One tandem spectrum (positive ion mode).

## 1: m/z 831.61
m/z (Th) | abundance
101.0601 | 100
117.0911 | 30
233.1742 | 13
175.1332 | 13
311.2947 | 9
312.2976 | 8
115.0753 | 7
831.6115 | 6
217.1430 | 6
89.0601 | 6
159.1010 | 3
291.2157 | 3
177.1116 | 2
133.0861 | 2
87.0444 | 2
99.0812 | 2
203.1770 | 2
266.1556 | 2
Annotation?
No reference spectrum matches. No confident formula. Fragments with one fitting formula: 117.0911 C6H13O2+, 115.0753 C6H11O2+, 101.0601 C5H9O2+, 89.0601 C4H9O2+. RT 9.9 min.

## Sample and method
Organism: Homo sapiens
Instrument: Q Exactive
Study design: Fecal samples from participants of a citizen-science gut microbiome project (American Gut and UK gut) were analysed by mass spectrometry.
Sample: method: Q Exactive; material: feces
Data set: AMG SeedGrant
Accession: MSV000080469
